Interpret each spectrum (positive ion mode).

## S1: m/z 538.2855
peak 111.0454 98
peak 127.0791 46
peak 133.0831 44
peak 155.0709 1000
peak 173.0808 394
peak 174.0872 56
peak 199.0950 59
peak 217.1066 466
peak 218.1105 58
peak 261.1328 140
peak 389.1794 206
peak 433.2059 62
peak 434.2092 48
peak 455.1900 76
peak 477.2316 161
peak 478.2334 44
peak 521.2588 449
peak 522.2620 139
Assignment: C24H44NO12+; most likely C24H40O12 as [M+NH4]+. No structure assigned. Class: Carboxylic acids and derivatives. Confidence 0.86. Elutes at 4.8 min.
Fragment ions: 111.0454: C6H7O2+; 155.0709: C8H11O3+; 173.0808: C8H13O4+; 199.0950: C10H15O4+; 217.1066: C10H17O5+; 261.1328: C12H21O6+; 389.1794: C18H29O9+; 433.2059: C20H33O10+; 477.2316: C22H37O11+; 521.2588: C24H41O12+

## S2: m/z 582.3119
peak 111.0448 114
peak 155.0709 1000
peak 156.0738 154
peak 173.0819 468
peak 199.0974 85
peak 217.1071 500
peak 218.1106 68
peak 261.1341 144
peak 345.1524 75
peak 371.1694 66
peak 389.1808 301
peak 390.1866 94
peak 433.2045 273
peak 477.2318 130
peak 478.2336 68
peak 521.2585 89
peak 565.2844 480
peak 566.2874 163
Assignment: Ion formula probably C26H48NO13+. Confidence 0.54. Elutes at 4.8 min.
Fragment ions: 111.0448: C6H7O2+; 155.0709: C8H11O3+; 173.0819: C8H13O4+; 199.0974: C10H15O4+; 217.1071: C10H17O5+; 261.1341: C12H21O6+; 345.1524: C16H25O8+; 389.1808: C18H29O9+; 433.2045: C20H33O10+; 477.2318: C22H37O11+; 478.2336: C21H36NO11+; 521.2585: C24H41O12+; 565.2844: C26H45O13+

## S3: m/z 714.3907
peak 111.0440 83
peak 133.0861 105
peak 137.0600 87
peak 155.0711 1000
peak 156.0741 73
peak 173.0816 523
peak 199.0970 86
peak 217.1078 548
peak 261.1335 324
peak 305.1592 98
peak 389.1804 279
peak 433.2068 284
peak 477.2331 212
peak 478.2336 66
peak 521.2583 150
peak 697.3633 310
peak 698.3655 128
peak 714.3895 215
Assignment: C32H60NO16+; most likely C32H56O16 as [M+NH4]+. No structure assigned. Confidence 0.89. Elutes at 4.9 min.
Fragment ions: 111.0440: C6H7O2+; 133.0861: C6H13O3+; 137.0600: C8H9O2+; 155.0711: C8H11O3+; 173.0816: C8H13O4+; 199.0970: C10H15O4+; 217.1078: C10H17O5+; 261.1335: C12H21O6+; 305.1592: C14H25O7+; 389.1804: C18H29O9+; 433.2068: C20H33O10+; 477.2331: C22H37O11+; 521.2583: C24H41O12+; 697.3633: C32H57O16+; 714.3895: C32H60NO16+ precursor

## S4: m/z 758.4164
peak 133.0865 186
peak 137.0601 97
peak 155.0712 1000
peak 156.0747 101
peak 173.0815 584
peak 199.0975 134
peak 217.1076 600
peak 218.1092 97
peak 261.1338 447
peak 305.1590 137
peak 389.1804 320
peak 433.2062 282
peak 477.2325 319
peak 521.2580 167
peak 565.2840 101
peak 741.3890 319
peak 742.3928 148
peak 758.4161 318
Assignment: Ion formula probably C34H64NO17+. Confidence 0.60. Elutes at 4.9 min.
Fragment ions: 133.0865: C6H13O3+; 137.0601: C8H9O2+; 155.0712: C8H11O3+; 173.0815: C8H13O4+; 199.0975: C10H15O4+; 217.1076: C10H17O5+; 261.1338: C12H21O6+; 305.1590: C14H25O7+; 389.1804: C18H29O9+; 433.2062: C20H33O10+; 477.2325: C22H37O11+; 521.2580: C24H41O12+; 565.2840: C26H45O13+; 741.3890: C34H61O17+; 758.4161: C34H64NO17+ precursor

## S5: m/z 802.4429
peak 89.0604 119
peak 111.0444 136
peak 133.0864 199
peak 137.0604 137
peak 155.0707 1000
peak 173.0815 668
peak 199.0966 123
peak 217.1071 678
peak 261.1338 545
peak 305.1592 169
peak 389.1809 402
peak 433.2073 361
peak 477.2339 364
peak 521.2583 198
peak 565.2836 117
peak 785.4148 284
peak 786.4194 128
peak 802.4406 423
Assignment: Ion formula probably C36H68NO18+. Confidence 0.81. Elutes at 5.0 min.
Fragment ions: 89.0604: C4H9O2+; 111.0444: C6H7O2+; 133.0864: C6H13O3+; 137.0604: C8H9O2+; 155.0707: C8H11O3+; 173.0815: C8H13O4+; 199.0966: C10H15O4+; 217.1071: C10H17O5+; 261.1338: C12H21O6+; 305.1592: C14H25O7+; 389.1809: C18H29O9+; 433.2073: C20H33O10+; 477.2339: C22H37O11+; 521.2583: C24H41O12+; 565.2836: C26H45O13+; 785.4148: C36H65O18+; 802.4406: C36H68NO18+ precursor

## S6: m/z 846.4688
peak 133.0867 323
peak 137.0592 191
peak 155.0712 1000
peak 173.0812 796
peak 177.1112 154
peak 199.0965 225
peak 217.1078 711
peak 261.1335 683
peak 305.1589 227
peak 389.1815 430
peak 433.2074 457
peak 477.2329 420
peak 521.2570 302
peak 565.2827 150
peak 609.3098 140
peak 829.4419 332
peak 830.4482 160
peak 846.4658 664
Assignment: Ion formula probably C38H72NO19+. Confidence 0.53. Elutes at 5.0 min.
Fragment ions: 133.0867: C6H13O3+; 137.0592: C8H9O2+; 155.0712: C8H11O3+; 173.0812: C8H13O4+; 177.1112: C8H17O4+; 199.0965: C10H15O4+; 217.1078: C10H17O5+; 261.1335: C12H21O6+; 305.1589: C14H25O7+; 389.1815: C18H29O9+; 433.2074: C20H33O10+; 477.2329: C22H37O11+; 521.2570: C24H41O12+; 565.2827: C26H45O13+; 609.3098: C28H49O14+; 829.4419: C38H69O19+; 846.4658: C38H72NO19+ precursor

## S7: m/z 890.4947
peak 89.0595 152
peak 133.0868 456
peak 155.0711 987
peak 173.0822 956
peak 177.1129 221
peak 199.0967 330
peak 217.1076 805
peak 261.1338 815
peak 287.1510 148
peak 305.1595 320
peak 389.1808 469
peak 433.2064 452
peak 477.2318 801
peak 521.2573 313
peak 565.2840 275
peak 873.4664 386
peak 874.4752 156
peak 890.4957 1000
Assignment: Ion formula probably C40H76NO20+. Confidence 0.85. Elutes at 5.0 min.
Fragment ions: 89.0595: C4H9O2+; 133.0868: C6H13O3+; 155.0711: C8H11O3+; 173.0822: C8H13O4+; 177.1129: C8H17O4+; 199.0967: C10H15O4+; 217.1076: C10H17O5+; 261.1338: C12H21O6+; 287.1510: C14H23O6+; 305.1595: C14H25O7+; 389.1808: C18H29O9+; 521.2573: C24H41O12+; 565.2840: C26H45O13+; 873.4664: C40H73O20+; 890.4957: C40H76NO20+ precursor

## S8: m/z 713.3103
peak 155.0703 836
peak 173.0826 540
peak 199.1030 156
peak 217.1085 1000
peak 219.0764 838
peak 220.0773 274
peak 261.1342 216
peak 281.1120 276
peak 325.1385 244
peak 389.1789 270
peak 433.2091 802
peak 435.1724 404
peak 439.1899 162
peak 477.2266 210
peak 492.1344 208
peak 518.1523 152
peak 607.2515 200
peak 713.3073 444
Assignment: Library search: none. Formula: undetermined. Elutes at 5.2 min.

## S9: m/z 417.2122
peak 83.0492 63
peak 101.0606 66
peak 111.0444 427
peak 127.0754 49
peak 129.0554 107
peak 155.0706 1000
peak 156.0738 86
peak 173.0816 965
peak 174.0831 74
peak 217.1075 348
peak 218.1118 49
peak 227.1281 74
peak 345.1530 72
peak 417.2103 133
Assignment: C20H33O9+; most likely C20H32O9 as [M+H]+. No structure assigned. Confidence 0.73. Elutes at 5.2 min.
Structure candidates for C20H32O9 [M+H]+, most likely first: O=C1CCCCC(=O)OCCOCCOC(=O)CCCCC(=O)OCCCCO1 (in silico) (0.12); CC1CCOC(=O)CCCCC(=O)OCCOCCOC(=O)CCCCC(=O)O1 (in silico) (0.03); not listed (0.85)
Fragment ions: 83.0492: C5H7O+; 101.0606: C5H9O2+; 111.0444: C6H7O2+; 127.0754: C7H11O2+; 129.0554: C6H9O3+; 155.0706: C8H11O3+; 173.0816: C8H13O4+; 217.1075: C10H17O5+; 227.1281: C12H19O4+; 345.1530: C16H25O8+; 417.2103: C20H33O9+ precursor

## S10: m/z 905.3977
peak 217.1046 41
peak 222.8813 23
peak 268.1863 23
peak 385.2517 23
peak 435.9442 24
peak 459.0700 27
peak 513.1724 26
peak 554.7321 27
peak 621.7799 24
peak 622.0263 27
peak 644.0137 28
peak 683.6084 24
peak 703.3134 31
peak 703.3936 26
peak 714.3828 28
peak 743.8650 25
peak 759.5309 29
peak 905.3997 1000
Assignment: Ion formula probably C40H66NaO21+. Another ion of the same compound would help confirm this. Elutes at 5.3 min.

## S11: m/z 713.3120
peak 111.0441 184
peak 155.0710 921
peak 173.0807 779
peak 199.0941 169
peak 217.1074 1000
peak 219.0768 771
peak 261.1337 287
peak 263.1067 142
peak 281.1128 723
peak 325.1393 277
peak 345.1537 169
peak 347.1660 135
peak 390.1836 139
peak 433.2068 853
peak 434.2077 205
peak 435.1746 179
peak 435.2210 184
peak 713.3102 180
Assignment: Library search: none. Formula: undetermined. Elutes at 5.4 min.

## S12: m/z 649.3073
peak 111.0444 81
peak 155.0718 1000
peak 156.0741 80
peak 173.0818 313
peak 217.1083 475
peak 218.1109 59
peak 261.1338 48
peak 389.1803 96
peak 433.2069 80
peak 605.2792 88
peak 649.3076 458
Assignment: Ion formula probably C30H49O15+. Confidence 0.66. Elutes at 5.4 min.
Structure candidates for C30H48O15 [M+H]+, most likely first: O=C1CCCCC(=O)OCCOCCOC(=O)CCCCC(=O)OCCOCCOC(=O)CCCCC(=O)OCCOCCO1 (in silico) (0.22); not listed (0.78)
Fragment ions: 111.0444: C6H7O2+; 155.0718: C8H11O3+; 173.0818: C8H13O4+; 217.1083: C10H17O5+; 261.1338: C12H21O6+; 389.1803: C18H29O9+; 433.2069: C20H33O10+; 605.2792: C28H45O14+; 649.3076: C30H49O15+ precursor

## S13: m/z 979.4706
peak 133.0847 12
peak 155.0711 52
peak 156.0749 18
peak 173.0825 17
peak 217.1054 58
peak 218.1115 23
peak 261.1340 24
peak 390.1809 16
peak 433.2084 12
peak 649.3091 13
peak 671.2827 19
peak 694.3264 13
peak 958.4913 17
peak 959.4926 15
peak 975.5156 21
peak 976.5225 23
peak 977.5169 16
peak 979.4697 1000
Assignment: Ion formula probably C44H76NaO22+. Another ion of the same compound would help confirm this. Confidence 0.72. Elutes at 5.5 min.
Fragment ions: 133.0847: C6H13O3+; 155.0711: C8H11O3+; 173.0825: C8H13O4+; 979.4697: C44H76NaO22+ precursor

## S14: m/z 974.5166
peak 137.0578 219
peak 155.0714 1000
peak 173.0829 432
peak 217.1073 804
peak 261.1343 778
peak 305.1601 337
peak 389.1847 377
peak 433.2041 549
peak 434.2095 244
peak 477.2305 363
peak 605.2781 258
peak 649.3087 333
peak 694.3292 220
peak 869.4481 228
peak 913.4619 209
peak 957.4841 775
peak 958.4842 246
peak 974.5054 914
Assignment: Ion formula probably C44H80NO22+. A better scan would help confirm this. Confidence 0.78. Elutes at 5.5 min.
Fragment ions: 155.0714: C8H11O3+; 173.0829: C8H13O4+; 217.1073: C10H17O5+; 261.1343: C12H21O6+; 305.1601: C14H25O7+; 605.2781: C28H45O14+; 649.3087: C30H49O15+; 694.3292: C31H52NO16+; 913.4619: C42H73O21+; 957.4841: C44H77O22+; 958.4842: C43H76NO22+

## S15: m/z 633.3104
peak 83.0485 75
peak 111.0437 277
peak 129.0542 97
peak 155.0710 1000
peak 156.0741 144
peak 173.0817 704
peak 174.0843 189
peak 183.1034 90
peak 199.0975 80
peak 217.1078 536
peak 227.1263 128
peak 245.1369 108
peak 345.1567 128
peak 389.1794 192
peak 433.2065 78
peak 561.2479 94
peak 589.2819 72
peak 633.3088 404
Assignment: Ion formula probably C30H49O14+. Confidence 0.69. Elutes at 5.9 min.
Fragment ions: 83.0485: C5H7O+; 111.0437: C6H7O2+; 129.0542: C6H9O3+; 155.0710: C8H11O3+; 173.0817: C8H13O4+; 183.1034: C10H15O3+; 199.0975: C10H15O4+; 217.1078: C10H17O5+; 227.1263: C12H19O4+; 245.1369: C12H21O5+; 345.1567: C16H25O8+; 389.1794: C18H29O9+; 433.2065: C20H33O10+; 589.2819: C28H45O13+; 633.3088: C30H49O14+ precursor

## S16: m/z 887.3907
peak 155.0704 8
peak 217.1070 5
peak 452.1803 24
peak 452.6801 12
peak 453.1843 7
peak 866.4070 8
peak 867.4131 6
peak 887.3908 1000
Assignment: [2M+Na]+ of C20H32O10; best candidate, uncertain: 1,4,7,14,17,20-hexaoxacyclohexacosane-8,13,21,26-tetrone, O=C1CCCCC(=O)OCCOCCOC(=O)CCCCC(=O)OCCOCCO1. Class: Carboxylic acids and derivatives. Another ion of the same compound would help confirm this. Confidence 0.61. Elutes at 6.0 min.
Fragment ions: 155.0704: C8H11O3+; 887.3908: C40H64NaO20+ precursor

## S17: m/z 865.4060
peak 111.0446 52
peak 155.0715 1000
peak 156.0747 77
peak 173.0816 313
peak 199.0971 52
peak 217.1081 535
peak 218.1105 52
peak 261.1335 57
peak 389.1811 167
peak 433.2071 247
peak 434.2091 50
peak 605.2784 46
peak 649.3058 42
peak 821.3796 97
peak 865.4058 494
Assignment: C40H65O20+; most likely C40H64O20 as [M+H]+. No structure assigned. Confidence 0.79. Elutes at 6.0 min.
Structure candidates for C40H64O20 [M+H]+, most likely first: O=C1CCCCC(=O)OCCOCCOC(=O)CCCCC(=O)OCCOCCOC(=O)CCCCC(=O)OCCOCCOC(=O)CCCCC(=O)OCCOCCO1 (in silico) (0.20); not listed (0.80)
Fragment ions: 111.0446: C6H7O2+; 155.0715: C8H11O3+; 173.0816: C8H13O4+; 199.0971: C10H15O4+; 217.1081: C10H17O5+; 261.1335: C12H21O6+; 389.1811: C18H29O9+; 433.2071: C20H33O10+; 605.2784: C28H45O14+; 649.3058: C30H49O15+; 821.3796: C38H61O19+; 865.4058: C40H65O20+ precursor

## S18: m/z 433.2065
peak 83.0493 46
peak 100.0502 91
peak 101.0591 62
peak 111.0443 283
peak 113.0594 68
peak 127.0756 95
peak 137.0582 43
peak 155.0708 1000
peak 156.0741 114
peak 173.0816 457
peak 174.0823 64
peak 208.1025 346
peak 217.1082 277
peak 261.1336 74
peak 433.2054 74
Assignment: [M+H]+ of C20H32O10; a weak lead is 1,4,7,14,17,20-hexaoxacyclohexacosane-8,13,21,26-tetrone, O=C1CCCCC(=O)OCCOCCOC(=O)CCCCC(=O)OCCOCCO1 or something close to it. Class: Carboxylic acids and derivatives. Confidence 0.52. Elutes at 6.0 min.
Structure candidates for C20H32O10 [M+H]+, most likely first: 1,4,7,14,17,20-hexaoxacyclohexacosane-8,13,21,26-tetrone, O=C1CCCCC(=O)OCCOCCOC(=O)CCCCC(=O)OCCOCCO1 (0.37); not listed (0.63)
Fragment ions: 83.0493: C5H7O+; 101.0591: C5H9O2+; 111.0443: C6H7O2+; 113.0594: C6H9O2+; 127.0756: C7H11O2+; 137.0582: C8H9O2+; 155.0708: C8H11O3+; 173.0816: C8H13O4+; 217.1082: C10H17O5+; 261.1336: C12H21O6+; 433.2054: C20H33O10+ precursor

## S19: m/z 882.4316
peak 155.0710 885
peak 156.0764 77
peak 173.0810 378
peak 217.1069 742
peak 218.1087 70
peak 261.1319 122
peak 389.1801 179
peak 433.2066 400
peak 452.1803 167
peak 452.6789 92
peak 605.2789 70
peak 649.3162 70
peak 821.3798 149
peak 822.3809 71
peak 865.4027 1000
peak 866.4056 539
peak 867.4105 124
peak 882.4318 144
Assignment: Ion formula probably C40H68NO20+. Confidence 0.87. Elutes at 6.0 min.
Fragment ions: 155.0710: C8H11O3+; 173.0810: C8H13O4+; 217.1069: C10H17O5+; 261.1319: C12H21O6+; 389.1801: C18H29O9+; 452.1803: C18H30NO12+; 605.2789: C28H45O14+; 821.3798: C38H61O19+; 865.4027: C40H65O20+; 866.4056: C39H64NO20+; 882.4318: C40H68NO20+ precursor

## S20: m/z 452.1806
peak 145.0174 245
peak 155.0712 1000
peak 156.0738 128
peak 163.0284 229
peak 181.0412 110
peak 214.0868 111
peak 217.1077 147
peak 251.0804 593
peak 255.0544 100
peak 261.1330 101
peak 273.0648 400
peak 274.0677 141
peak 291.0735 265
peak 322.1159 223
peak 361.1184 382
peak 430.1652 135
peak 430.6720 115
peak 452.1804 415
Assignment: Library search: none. Ranked ion formulas (unconfirmed): C24H26N3O6+ 0.17. Neutral losses: C3H9NO2 to 361.1184. Elutes at 6.0 min.

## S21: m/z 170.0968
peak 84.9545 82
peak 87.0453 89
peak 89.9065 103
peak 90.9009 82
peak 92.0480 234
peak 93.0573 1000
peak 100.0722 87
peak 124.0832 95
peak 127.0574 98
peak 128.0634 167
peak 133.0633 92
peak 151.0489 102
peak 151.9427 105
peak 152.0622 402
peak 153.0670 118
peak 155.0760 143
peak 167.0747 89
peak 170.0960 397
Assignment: Composition C12H12N+; not identified further. A better scan would help confirm this. Confidence 0.90. Elutes at 6.1 min.
Fragment ions: 92.0480: C6H6N+; 170.0960: C12H12N+ precursor

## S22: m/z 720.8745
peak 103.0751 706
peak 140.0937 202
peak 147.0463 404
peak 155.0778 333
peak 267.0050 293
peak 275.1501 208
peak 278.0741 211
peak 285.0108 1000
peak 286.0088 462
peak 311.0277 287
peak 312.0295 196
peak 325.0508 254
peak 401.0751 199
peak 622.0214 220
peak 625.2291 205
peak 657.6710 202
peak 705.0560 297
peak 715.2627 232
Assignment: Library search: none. Formula: undetermined. Elutes at 6.8 min.

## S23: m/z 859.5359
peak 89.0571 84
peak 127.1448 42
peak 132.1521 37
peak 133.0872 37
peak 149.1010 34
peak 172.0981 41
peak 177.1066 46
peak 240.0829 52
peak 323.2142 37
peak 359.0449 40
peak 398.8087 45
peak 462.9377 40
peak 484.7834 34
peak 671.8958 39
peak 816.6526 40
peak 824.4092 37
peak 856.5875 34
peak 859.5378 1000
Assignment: Ion formula probably C43H80NaO15+. Another ion of the same compound would help confirm this. Elutes at 7.0 min.

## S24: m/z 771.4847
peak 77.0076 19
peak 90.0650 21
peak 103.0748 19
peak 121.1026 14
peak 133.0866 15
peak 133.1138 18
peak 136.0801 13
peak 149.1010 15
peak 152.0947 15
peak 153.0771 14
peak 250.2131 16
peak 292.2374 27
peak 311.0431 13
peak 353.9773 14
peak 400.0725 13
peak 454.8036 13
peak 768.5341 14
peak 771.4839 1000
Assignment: Ion formula probably C39H72NaO13+. Another ion of the same compound would help confirm this. Elutes at 7.1 min.

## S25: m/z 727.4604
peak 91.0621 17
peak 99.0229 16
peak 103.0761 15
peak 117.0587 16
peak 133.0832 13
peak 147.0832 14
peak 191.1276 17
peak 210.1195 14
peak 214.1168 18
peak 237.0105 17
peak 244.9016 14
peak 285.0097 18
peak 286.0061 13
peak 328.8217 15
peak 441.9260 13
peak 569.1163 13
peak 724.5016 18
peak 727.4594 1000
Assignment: Composition C37H68NaO12+; not identified further. Another ion of the same compound would help confirm this. Elutes at 7.1 min.

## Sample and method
MS platform: maXis
Run type: blank
Method: C18 reversed phase, positive mode, LC-MS/MS, maXis Impact
Title: Swab background analysis of catchall buccal swabs
Keywords: Swab background
